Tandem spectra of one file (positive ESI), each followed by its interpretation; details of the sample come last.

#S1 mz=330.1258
182.0616 = 999 (C9H12NOS+) / 217.0490 = 793 / 174.0900 = 497 (C11H12NO+) / 149.0713 = 427 / 136.0748 = 390 (C8H10NO+) / 191.0793 = 382 / 215.1145 = 358 / 120.0802 = 353 (C8H10N+) / 199.0360 = 304 / 148.0742 = 272 (C9H10NO+) / 162.0921 = 266 / 150.0910 = 247 (C9H12NO+) / 189.1015 = 231 (C11H13N2O+) / 132.0794 = 230 (C9H10N+)
Tentatively Ufiprazole, COc1ccc2nc(SCc3ncc(C)c(OC)c3C)[nH]c2c1 (C17H19N3O2S, [M+H]+). It comes off at 223 s.
Possible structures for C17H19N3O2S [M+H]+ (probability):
  Ufiprazole, COc1ccc2nc(SCc3ncc(C)c(OC)c3C)[nH]c2c1 0.52
  COc1c(C)cnc(CSC2=Nc3nc(CO)ccc3C2)c1C 0.03
  not listed 0.45

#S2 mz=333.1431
174.0901 = 999 (C11H12NO+) / 191.0800 = 710 (C10H11N2O2+) / 148.0751 = 634 (C9H10NO+) / 218.0809 = 521 (C12H12NO3+) / 203.0815 = 450 (C11H11N2O2+) / 215.1177 = 442 (C13H15N2O+) / 136.0752 = 434 (C8H10NO+) / 243.1133 = 384 / 172.0743 = 366 (C11H10NO+) / 190.0867 = 358 / 173.0796 = 325 (C8H13O4+) / 175.0862 = 316 (C10H11N2O+) / 239.0815 = 316 (C14H11N2O2+ (C3H10O3 lost)) / 189.1019 = 287 (C11H13N2O+)
Ion formula probably C17H21N2O5+. It comes off at 224 s.

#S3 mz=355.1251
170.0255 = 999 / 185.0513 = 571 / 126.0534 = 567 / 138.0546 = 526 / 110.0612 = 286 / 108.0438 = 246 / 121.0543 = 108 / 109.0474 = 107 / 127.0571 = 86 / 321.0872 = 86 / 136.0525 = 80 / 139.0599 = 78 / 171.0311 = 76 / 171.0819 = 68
The ion is C17H20N2NaO5+. This ion alone may not settle the call. It comes off at 231 s.

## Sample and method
Species: Homo sapiens
Acquired on: maXis
Study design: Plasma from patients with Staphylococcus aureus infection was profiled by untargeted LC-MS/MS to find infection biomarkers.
Sample metadata: material: plasma
Dataset: S aureus infection biomarkers
Keywords: GNPS, Metabolomics, plasma, human
Accession: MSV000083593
